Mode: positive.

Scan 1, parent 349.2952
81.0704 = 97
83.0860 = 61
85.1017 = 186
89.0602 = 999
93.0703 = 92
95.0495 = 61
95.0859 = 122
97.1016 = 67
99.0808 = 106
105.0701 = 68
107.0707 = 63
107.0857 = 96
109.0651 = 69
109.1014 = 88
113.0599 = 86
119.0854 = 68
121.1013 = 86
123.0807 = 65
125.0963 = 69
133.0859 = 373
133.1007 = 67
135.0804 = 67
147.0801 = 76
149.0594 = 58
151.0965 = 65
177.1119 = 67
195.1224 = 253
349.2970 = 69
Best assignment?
Tentatively 2-[2-[2-(2-undecoxyethoxy)ethoxy]ethoxy]ethanol, CCCCCCCCCCCOCCOCCOCCOCCO or a related isomer (C19H40O5, [M+H]+). Elutes at 5.2 min.
Ranked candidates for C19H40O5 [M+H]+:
  2-[2-[2-(2-undecoxyethoxy)ethoxy]ethoxy]ethanol, CCCCCCCCCCCOCCOCCOCCOCCO (52%)
  2-[2-[2-[2-(3-methyldecoxy)ethoxy]ethoxy]ethoxy]ethanol, CCCCCCCC(C)CCOCCOCCOCCOCCO (5%)
  other (43%)
Peaks:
  349.2970 C19H41O5+ (precursor)
  195.1224 C8H19O5+
  151.0965 C6H15O4+
  135.0804 C9H11O+
  133.1007 C10H13+
  125.0963 C8H13O+
  123.0807 C8H11O+
  121.1013 C9H13+
  119.0854 C9H11+
  113.0599 C6H9O2+
  109.1014 C8H13+
  109.0651 C7H9O+
  107.0857 C8H11+
  107.0707 C4H11O3+
  105.0701 C8H9+
  99.0808 C6H11O+
  97.1016 C7H13+
  95.0859 C7H11+
  95.0495 C6H7O+
  93.0703 C7H9+
  85.1017 C6H13+
  83.0860 C6H11+
  81.0704 C6H9+

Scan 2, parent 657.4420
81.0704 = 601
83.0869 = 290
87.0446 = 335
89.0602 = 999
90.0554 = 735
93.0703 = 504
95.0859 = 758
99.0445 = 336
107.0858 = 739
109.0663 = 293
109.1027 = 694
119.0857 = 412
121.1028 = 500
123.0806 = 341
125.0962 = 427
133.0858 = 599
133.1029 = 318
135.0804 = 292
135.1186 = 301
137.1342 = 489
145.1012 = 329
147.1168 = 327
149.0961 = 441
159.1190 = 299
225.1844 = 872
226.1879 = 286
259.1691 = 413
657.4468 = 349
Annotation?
By mass alone: 147.1168 C11H15+, 145.1012 C11H13+, 119.0857 C9H11+, 107.0858 C8H11+, 99.0445 C5H7O2+, 95.0859 C7H11+, 93.0703 C7H9+, 90.0554 C3H8NO2+, 89.0602 C4H9O2+, 87.0446 C4H7O2+, 81.0704 C6H9+. No formula scored well. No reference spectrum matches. Elutes at 5.2 min.

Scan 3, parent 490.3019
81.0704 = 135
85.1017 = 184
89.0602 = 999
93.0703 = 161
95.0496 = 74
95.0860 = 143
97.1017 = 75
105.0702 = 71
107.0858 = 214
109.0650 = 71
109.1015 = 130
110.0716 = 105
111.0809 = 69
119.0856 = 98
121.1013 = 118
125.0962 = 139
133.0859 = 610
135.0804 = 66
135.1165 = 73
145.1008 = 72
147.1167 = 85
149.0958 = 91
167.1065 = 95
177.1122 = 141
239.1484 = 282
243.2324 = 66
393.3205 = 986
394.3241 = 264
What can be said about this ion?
Likely formula C21H44O9S ([M+NH4]+, ion C21H48NO9S+). Likely class: Organic sulfuric acids and derivatives. A better scan would help confirm this. Elutes at 5.2 min.
Ranked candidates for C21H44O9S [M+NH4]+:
  CCCCCCCCCCCOCCOCCOCCOCCOCCOS(=O)(=O)O (in silico) (15%)
  other (85%)
Peaks:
  393.3205 C21H45O6+ (loss of H3NO3S)
  243.2324 C15H31O2+
  239.1484 C10H23O6+
  177.1122 C8H17O4+
  167.1065 C10H15O2+
  149.0958 C10H13O+
  147.1167 C11H15+
  145.1008 C11H13+
  135.1165 C10H15+
  135.0804 C9H11O+
  133.0859 C6H13O3+
  125.0962 C8H13O+
  121.1013 C9H13+
  119.0856 C9H11+
  111.0809 C7H11O+
  109.1015 C8H13+
  109.0650 C7H9O+
  107.0858 C8H11+
  105.0702 C8H9+
  97.1017 C7H13+
  95.0860 C7H11+
  95.0496 C6H7O+
  93.0703 C7H9+
  89.0602 C4H9O2+
  85.1017 C6H13+
  81.0704 C6H9+

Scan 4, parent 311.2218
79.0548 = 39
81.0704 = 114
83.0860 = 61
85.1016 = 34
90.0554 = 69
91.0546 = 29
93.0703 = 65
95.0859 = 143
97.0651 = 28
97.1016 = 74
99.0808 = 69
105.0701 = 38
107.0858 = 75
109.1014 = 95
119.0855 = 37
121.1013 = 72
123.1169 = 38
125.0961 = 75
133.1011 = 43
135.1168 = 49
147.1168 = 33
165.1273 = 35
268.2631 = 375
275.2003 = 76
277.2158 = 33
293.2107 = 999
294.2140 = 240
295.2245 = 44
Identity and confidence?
Likely formula C18H30O4 ([M+H]+, ion C18H31O4+). Elutes at 5.1 min.
Peaks:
  293.2107 C18H29O3+ (loss of H2O)
  275.2003 C18H27O2+ (loss of 2 H2O)
  135.1168 C10H15+
  133.1011 C10H13+
  125.0961 C8H13O+
  121.1013 C9H13+
  109.1014 C8H13+
  107.0858 C8H11+
  99.0808 C6H11O+
  97.1016 C7H13+
  95.0859 C7H11+
  93.0703 C7H9+
  83.0860 C6H11+
  81.0704 C6H9+

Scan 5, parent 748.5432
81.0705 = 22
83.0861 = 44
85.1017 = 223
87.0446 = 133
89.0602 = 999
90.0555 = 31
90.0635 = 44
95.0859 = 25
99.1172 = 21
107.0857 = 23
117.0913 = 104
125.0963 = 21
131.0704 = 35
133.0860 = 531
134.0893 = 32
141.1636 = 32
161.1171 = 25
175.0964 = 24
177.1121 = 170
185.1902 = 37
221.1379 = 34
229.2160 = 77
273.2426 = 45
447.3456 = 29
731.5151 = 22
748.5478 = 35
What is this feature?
Tentatively CCCCCCCCCCOCCOCCOCCOCCOCCOCCOCCOCCOCCOCCOCCOCCOCCO or a related isomer (C36H74O14, [M+NH4]+). A better scan would help confirm this. Elutes at 5.2 min.
Ranked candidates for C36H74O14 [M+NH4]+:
  CCCCCCCCCCOCCOCCOCCOCCOCCOCCOCCOCCOCCOCCOCCOCCOCCO (51%)
  other (49%)
Peaks:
  748.5478 C36H78NO14+ (precursor)
  273.2426 C16H33O3+
  229.2160 C14H29O2+
  177.1121 C8H17O4+
  133.0860 C6H13O3+
  117.0913 C6H13O2+
  89.0602 C4H9O2+
  87.0446 C4H7O2+
  85.1017 C6H13+
  83.0861 C6H11+

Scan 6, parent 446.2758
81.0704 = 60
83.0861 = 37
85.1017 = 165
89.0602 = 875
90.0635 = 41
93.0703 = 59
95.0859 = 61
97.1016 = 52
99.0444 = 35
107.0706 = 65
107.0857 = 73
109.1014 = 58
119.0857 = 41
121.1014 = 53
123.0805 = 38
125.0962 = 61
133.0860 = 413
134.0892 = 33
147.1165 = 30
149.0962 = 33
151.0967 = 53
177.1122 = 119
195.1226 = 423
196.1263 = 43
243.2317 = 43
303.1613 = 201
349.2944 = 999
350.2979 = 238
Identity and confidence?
By mass alone: 121.1014 C9H13+, 109.1014 C8H13+, 107.0857 C8H11+, 107.0706 C4H11O3+, 97.1016 C7H13+, 95.0859 C7H11+, 93.0703 C7H9+, 89.0602 C4H9O2+, 85.1017 C6H13+, 81.0704 C6H9+. No formula scored well. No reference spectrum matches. Elutes at 5.2 min.

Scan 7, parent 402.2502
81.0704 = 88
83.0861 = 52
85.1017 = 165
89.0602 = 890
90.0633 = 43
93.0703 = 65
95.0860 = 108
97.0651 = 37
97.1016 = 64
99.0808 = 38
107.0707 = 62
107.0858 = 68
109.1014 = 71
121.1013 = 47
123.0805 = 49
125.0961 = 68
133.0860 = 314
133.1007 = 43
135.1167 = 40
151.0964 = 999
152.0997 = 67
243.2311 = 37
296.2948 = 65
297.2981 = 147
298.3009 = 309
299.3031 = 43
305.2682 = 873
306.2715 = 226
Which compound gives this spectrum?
Likely formula C17H36O7S ([M+NH4]+, ion C17H40NO7S+). Elutes at 5.1 min.
Ranked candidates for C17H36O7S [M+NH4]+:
  2-[2-(2-undecoxyethoxy)ethoxy]ethyl hydrogen sulfate, CCCCCCCCCCCOCCOCCOCCOS(=O)(=O)O (38%)
  other (62%)
Peaks:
  305.2682 C17H37O4+ (loss of H3NO3S)
  151.0964 C6H15O4+
  133.1007 C10H13+
  133.0860 C6H13O3+
  125.0961 C8H13O+
  123.0805 C8H11O+
  121.1013 C9H13+
  109.1014 C8H13+
  107.0858 C8H11+
  107.0707 C4H11O3+
  97.1016 C7H13+
  95.0860 C7H11+
  93.0703 C7H9+
  89.0602 C4H9O2+
  85.1017 C6H13+
  83.0861 C6H11+
  81.0704 C6H9+

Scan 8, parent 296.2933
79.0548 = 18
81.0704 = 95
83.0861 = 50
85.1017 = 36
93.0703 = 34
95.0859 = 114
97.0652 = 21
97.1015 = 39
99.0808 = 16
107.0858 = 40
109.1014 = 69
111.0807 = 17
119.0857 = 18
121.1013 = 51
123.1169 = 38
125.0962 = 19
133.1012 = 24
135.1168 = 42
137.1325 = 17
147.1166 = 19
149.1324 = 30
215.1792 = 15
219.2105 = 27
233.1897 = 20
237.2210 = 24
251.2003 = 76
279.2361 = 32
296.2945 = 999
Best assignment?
Neutral losses: C3H9N to 237.2210. By mass alone: 137.1325 C10H17+, 123.1169 C9H15+, 111.0807 C7H11O+, 109.1014 C8H13+, 99.0808 C6H11O+, 97.1015 C7H13+, 97.0652 C6H9O+, 95.0859 C7H11+, 93.0703 C7H9+, 85.1017 C6H13+, 83.0861 C6H11+, 81.0704 C6H9+, 79.0548 C6H7+. No formula scored well. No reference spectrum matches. Elutes at 5.2 min.

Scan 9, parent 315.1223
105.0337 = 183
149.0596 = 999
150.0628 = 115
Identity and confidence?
[M+H]+ of C18H18O5; probably Diethylene glycol dibenzoate, O=C(OCCOCCOC(=O)c1ccccc1)c1ccccc1 or a near isomer. Elutes at 5.1 min.
Ranked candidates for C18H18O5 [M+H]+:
  Diethylene glycol dibenzoate, O=C(OCCOCCOC(=O)c1ccccc1)c1ccccc1 (42%)
  other (58%)
Peaks:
  149.0596 C9H9O2+
  105.0337 C7H5O+

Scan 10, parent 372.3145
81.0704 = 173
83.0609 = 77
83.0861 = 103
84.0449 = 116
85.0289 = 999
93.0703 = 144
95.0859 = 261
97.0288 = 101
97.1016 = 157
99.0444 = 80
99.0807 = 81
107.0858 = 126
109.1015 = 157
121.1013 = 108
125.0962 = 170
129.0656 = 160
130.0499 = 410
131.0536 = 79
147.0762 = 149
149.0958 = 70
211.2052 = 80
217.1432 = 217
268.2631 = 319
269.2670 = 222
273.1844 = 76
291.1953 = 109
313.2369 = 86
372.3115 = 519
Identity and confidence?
By mass alone: 147.0762 C5H11N2O3+, 130.0499 C5H8NO3+, 129.0656 C5H9N2O2+, 121.1013 C9H13+, 109.1015 C8H13+, 107.0858 C8H11+, 99.0807 C6H11O+, 99.0444 C5H7O2+, 97.1016 C7H13+, 97.0288 C5H5O2+, 95.0859 C7H11+, 93.0703 C7H9+, 85.0289 C4H5O2+, 84.0449 C4H6NO+, 83.0861 C6H11+, 83.0609 C4H7N2+, 81.0704 C6H9+. No formula scored well. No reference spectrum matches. Elutes at 5.2 min.

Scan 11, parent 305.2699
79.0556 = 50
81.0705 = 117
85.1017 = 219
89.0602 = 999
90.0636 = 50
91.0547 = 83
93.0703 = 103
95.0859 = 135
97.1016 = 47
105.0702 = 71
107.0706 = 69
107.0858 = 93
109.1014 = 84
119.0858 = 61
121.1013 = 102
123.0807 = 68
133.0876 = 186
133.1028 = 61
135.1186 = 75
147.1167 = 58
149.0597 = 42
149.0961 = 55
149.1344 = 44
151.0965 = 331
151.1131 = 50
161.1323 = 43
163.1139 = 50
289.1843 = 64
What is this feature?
Tentatively 2-[2-(2-undecoxyethoxy)ethoxy]ethanol, CCCCCCCCCCCOCCOCCOCCO or a related isomer (C17H36O4, [M+H]+). Likely class: Organooxygen compounds. Elutes at 5.2 min.
Ranked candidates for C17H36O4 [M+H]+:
  2-[2-(2-undecoxyethoxy)ethoxy]ethanol, CCCCCCCCCCCOCCOCCOCCO (65%)
  2-[2-[2-(8-methyldecoxy)ethoxy]ethoxy]ethanol, CCC(C)CCCCCCCOCCOCCOCCO (3%)
  other (32%)
Peaks:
  161.1323 C12H17+
  151.0965 C6H15O4+
  147.1167 C11H15+
  123.0807 C8H11O+
  121.1013 C9H13+
  119.0858 C9H11+
  109.1014 C8H13+
  107.0858 C8H11+
  107.0706 C4H11O3+
  105.0702 C8H9+
  97.1016 C7H13+
  95.0859 C7H11+
  93.0703 C7H9+
  91.0547 C7H7+
  85.1017 C6H13+
  81.0705 C6H9+

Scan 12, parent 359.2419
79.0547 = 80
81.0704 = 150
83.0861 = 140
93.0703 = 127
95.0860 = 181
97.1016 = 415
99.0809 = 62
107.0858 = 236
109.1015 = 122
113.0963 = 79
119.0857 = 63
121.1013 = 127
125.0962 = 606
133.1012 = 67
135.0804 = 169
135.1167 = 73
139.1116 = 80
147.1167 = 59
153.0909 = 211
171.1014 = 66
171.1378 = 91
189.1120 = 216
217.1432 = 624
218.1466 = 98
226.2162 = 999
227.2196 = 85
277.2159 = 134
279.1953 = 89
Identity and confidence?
Likely formula C19H34O6 ([M+H]+, ion C19H35O6+). Elutes at 5.2 min.
Peaks:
  279.1953 C17H27O3+ (loss of C2H8O3)
  277.2159 C18H29O2+ (loss of CH6O4)
  217.1432 C11H21O4+
  189.1120 C9H17O4+
  171.1378 C10H19O2+
  171.1014 C9H15O3+
  153.0909 C9H13O2+
  147.1167 C11H15+
  139.1116 C9H15O+
  135.1167 C10H15+
  135.0804 C9H11O+
  133.1012 C10H13+
  125.0962 C8H13O+
  121.1013 C9H13+
  119.0857 C9H11+
  113.0963 C7H13O+
  109.1015 C8H13+
  107.0858 C8H11+
  99.0809 C6H11O+
  97.1016 C7H13+
  95.0860 C7H11+
  93.0703 C7H9+
  83.0861 C6H11+
  81.0704 C6H9+
  79.0547 C6H7+

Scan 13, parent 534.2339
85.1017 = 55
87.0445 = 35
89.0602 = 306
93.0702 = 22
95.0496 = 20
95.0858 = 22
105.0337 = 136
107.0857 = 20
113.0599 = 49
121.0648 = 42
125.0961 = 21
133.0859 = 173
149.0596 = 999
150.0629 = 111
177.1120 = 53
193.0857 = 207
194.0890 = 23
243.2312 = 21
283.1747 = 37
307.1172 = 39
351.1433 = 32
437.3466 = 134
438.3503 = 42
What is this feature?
Best ion formula, uncertain: C27H36NO10+. Elutes at 5.2 min.
Ranked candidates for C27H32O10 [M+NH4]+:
  O=C(CCCC(=O)OCCOCCOC(=O)c1ccccc1)OCCOCCOC(=O)c1ccccc1 (in silico) (14%)
  other (86%)
Peaks:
  193.0857 C11H13O3+
  177.1120 C8H17O4+
  149.0596 C9H9O2+
  133.0859 C6H13O3+
  121.0648 C8H9O+
  113.0599 C6H9O2+
  105.0337 C7H5O+
  89.0602 C4H9O2+
  85.1017 C6H13+

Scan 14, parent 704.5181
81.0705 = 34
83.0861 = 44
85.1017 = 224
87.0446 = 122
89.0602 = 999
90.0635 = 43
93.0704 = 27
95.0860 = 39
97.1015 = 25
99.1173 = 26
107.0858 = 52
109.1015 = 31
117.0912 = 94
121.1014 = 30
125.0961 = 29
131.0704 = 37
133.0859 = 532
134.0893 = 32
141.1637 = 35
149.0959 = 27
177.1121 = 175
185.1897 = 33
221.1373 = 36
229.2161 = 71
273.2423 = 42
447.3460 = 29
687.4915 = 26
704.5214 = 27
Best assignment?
Likely formula C34H70O13 ([M+NH4]+, ion C34H74NO13+). A better scan would help confirm this. Elutes at 5.2 min.
Ranked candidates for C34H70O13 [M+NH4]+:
  CCCCCCCCCCOCCOCCOCCOCCOCCOCCOCCOCCOCCOCCOCCOCCO (43%)
  other (57%)
Peaks:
  704.5214 C34H74NO13+ (precursor)
  273.2423 C16H33O3+
  229.2161 C14H29O2+
  177.1121 C8H17O4+
  133.0859 C6H13O3+
  117.0912 C6H13O2+
  107.0858 C8H11+
  89.0602 C4H9O2+
  87.0446 C4H7O2+
  85.1017 C6H13+
  83.0861 C6H11+

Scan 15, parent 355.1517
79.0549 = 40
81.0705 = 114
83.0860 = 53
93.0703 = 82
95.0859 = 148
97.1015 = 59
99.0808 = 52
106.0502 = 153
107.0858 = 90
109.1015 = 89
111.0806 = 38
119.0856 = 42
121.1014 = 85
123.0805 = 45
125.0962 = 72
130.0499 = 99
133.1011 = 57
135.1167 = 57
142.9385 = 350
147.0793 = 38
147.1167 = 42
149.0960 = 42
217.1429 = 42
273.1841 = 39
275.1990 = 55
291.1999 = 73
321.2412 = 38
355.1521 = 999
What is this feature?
By mass alone: 147.1167 C11H15+, 135.1167 C10H15+, 133.1011 C10H13+, 130.0499 C5H8NO3+, 121.1014 C9H13+, 119.0856 C9H11+, 109.1015 C8H13+, 107.0858 C8H11+, 106.0502 C3H8NO3+, 99.0808 C6H11O+, 97.1015 C7H13+, 95.0859 C7H11+, 93.0703 C7H9+, 83.0860 C6H11+, 81.0705 C6H9+, 79.0549 C6H7+. No formula scored well. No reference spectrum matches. Elutes at 5.2 min.

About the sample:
Species: Homo sapiens
Acquired on: Q Exactive
Study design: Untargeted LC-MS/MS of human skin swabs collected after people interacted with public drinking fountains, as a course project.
Material: skin swab
Project: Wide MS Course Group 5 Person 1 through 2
